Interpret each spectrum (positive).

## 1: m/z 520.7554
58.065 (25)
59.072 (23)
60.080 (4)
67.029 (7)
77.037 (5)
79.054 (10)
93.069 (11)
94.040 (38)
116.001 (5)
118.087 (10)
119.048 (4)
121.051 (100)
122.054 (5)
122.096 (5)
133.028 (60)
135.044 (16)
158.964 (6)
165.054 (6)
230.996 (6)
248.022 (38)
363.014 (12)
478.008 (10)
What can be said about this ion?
Low-mass fragments fit 122.096 C8H12N+, 94.040 C4H4N3+, 58.065 C3H8N+. tR 46 s.

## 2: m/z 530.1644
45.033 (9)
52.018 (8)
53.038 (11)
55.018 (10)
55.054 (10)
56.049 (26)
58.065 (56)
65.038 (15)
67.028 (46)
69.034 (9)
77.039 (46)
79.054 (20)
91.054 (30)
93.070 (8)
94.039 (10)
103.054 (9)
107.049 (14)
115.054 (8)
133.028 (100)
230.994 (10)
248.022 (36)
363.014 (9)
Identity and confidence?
Low-mass fragments fit 115.054 C9H7+, 107.049 C7H7O+, 103.054 C8H7+, 93.070 C7H9+, 91.054 C7H7+, 79.054 C6H7+, 77.039 C6H5+, 69.034 C4H5O+, 65.038 C5H5+, 58.065 C3H8N+, 55.018 C3H3O+. tR 47 s.

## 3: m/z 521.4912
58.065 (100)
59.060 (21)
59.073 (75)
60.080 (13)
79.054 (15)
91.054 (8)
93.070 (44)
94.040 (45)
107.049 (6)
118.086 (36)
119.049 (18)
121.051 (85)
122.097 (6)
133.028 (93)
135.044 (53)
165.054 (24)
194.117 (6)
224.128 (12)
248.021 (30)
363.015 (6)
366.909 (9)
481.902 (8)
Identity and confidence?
Low-mass fragments fit 122.097 C8H12N+, 107.049 C7H7O+, 94.040 C4H4N3+, 93.070 C7H9+, 91.054 C7H7+, 79.054 C6H7+, 59.060 C2H7N2+, 58.065 C3H8N+. tR 42 s.

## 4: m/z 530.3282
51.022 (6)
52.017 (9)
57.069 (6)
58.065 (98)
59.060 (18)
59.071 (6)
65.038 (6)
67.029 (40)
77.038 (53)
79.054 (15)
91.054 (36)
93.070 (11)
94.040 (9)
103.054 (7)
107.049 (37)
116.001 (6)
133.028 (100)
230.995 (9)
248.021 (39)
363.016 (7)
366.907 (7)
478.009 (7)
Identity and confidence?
Low-mass fragments fit 107.049 C7H7O+, 103.054 C8H7+, 93.070 C7H9+, 91.054 C7H7+, 77.038 C6H5+, 65.038 C5H5+, 59.060 C2H7N2+, 58.065 C3H8N+. tR 42 s.

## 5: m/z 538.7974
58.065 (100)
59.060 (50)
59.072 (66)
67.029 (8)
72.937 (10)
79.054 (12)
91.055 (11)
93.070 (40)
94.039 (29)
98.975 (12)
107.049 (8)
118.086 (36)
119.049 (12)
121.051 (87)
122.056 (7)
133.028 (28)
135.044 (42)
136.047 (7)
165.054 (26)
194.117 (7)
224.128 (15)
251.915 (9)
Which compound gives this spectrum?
Low-mass fragments fit 119.049 C8H7O+, 118.086 C5H12NO2+, 107.049 C7H7O+, 93.070 C7H9+, 91.055 C7H7+, 79.054 C6H7+, 67.029 C3H3N2+, 59.060 C2H7N2+, 58.065 C3H8N+. tR 41 s.

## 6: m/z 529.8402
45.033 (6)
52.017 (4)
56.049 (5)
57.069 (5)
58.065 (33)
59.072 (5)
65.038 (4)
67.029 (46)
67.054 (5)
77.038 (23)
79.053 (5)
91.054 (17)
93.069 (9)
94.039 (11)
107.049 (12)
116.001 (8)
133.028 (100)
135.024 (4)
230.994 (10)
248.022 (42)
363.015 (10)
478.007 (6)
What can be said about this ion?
Low-mass fragments fit 91.054 C7H7+, 67.054 C5H7+, 58.065 C3H8N+, 45.033 C2H5O+. tR 45 s.

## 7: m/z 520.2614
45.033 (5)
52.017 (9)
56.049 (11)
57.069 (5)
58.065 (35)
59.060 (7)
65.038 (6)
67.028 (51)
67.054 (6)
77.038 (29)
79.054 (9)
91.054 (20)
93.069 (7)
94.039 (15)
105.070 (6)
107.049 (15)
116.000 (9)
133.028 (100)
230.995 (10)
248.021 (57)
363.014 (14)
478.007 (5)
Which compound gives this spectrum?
Low-mass fragments fit 107.049 C7H7O+, 105.070 C8H9+, 91.054 C7H7+, 65.038 C5H5+, 59.060 C2H7N2+, 58.065 C3H8N+. tR 46 s.

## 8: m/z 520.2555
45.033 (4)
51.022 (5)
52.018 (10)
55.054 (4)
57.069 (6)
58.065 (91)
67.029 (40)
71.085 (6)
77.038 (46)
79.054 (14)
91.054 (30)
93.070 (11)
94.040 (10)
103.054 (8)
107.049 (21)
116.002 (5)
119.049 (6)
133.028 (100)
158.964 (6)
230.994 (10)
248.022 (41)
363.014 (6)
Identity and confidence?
Low-mass fragments fit 107.049 C7H7O+, 94.040 C4H4N3+, 93.070 C7H9+, 91.054 C7H7+, 79.054 C6H7+, 77.038 C6H5+, 71.085 C5H11+, 58.065 C3H8N+, 57.069 C4H9+. tR 43 s.

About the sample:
Organism listed for the study: Water
Preparation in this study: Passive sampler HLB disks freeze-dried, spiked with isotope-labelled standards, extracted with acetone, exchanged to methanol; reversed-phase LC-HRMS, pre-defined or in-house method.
Material: drinking water passive sampler extract
Method: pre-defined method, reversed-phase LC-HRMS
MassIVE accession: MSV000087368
